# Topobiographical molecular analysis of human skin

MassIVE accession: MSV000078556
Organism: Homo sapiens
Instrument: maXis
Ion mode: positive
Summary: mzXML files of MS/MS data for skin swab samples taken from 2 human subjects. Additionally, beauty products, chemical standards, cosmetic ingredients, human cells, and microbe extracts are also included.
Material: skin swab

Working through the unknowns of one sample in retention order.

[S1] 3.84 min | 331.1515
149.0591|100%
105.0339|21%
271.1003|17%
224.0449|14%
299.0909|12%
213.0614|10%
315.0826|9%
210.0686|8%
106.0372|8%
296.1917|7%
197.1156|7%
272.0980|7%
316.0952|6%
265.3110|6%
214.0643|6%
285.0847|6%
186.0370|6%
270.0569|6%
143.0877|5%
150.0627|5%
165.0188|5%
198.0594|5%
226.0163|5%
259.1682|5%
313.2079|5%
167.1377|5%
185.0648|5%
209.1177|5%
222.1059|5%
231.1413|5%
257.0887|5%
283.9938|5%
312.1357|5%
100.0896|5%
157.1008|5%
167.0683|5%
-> Best ion formula, uncertain: C19H23O5+. This scan alone may not settle the call. Estimated probability 0.68.
Peaks: 105.0339 C7H5O+; 149.0591 C9H9O2+; 157.1008 C12H13+; 165.0188 C8H5O4+; 167.0683 C9H11O3+; 197.1156 C11H17O3+; 209.1177 C12H17O3+; 259.1682 C17H23O2+

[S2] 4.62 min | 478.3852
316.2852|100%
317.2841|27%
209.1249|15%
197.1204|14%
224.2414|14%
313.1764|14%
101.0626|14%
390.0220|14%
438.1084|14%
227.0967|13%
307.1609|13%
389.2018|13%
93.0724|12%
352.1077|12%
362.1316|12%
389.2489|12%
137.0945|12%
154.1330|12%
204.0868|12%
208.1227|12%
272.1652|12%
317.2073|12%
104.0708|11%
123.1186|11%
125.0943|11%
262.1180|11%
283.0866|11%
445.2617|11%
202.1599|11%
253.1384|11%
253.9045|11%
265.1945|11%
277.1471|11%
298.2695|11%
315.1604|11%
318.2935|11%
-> Best ion formula, uncertain: C29H52NO4+. This scan alone may not settle the call.

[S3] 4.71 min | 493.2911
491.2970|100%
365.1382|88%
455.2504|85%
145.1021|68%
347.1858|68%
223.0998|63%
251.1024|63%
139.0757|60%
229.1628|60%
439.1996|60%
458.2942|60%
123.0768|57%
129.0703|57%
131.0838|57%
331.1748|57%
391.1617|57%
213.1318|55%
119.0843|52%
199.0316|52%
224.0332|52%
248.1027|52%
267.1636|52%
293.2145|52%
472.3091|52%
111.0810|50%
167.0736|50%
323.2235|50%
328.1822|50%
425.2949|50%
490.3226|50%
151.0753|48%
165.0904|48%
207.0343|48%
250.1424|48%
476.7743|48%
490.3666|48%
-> Best ion formula, uncertain: C24H43O10+. The selected precursor is its M+2 isotope peak.

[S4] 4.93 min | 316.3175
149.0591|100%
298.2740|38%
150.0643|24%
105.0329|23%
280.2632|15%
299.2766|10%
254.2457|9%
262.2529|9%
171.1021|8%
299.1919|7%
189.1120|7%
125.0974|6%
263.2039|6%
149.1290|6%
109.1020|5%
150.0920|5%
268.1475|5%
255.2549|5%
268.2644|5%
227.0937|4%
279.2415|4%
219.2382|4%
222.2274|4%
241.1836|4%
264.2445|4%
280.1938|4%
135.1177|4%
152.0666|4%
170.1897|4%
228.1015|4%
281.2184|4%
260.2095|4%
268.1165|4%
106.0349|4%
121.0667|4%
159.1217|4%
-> Best ion formula, uncertain: C19H42NO2+. This scan alone may not settle the call.

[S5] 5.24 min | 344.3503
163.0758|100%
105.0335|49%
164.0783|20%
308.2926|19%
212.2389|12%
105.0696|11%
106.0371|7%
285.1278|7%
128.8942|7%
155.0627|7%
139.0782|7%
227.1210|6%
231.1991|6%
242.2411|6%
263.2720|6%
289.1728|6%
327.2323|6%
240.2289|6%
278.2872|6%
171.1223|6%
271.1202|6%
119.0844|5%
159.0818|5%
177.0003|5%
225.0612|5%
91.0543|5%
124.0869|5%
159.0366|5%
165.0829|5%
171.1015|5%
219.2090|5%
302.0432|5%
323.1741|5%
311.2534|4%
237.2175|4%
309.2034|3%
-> Best ion formula, uncertain: C21H46NO2+. This scan alone may not settle the call.

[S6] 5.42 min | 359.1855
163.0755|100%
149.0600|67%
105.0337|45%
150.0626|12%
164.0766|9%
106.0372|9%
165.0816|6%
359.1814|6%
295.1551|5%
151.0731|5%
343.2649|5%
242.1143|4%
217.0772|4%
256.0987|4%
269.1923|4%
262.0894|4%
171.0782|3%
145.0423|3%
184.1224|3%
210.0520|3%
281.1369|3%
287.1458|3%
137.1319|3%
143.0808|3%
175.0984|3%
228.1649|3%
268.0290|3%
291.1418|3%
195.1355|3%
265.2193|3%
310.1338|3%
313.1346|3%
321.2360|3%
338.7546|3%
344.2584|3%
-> Best ion formula, uncertain: C21H27O5+. This scan alone may not settle the call. Estimated probability 0.86.
Peaks: 105.0337 C7H5O+; 149.0600 C9H9O2+; 151.0731 C9H11O2+; 163.0755 C10H11O2+; 295.1551 C16H23O5+; 359.1814 C21H27O5+ precursor

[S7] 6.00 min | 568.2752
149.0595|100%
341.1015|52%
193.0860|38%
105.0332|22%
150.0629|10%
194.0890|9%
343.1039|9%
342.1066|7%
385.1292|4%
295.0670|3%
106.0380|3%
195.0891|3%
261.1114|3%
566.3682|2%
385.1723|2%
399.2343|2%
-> Best ion formula, uncertain: C28H42NO11+. Estimated probability 0.56.
Peaks: 105.0332 C7H5O+; 149.0595 C9H9O2+; 193.0860 C11H13O3+

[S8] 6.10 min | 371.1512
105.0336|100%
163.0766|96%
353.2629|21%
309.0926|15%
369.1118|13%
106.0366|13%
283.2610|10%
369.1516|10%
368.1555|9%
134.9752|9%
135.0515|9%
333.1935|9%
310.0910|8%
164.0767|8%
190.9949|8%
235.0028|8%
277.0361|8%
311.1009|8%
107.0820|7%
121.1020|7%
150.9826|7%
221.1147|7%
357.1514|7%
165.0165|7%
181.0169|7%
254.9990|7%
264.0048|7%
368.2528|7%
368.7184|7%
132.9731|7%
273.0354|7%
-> Best ion formula, uncertain: C21H23O6+. This scan alone may not settle the call.
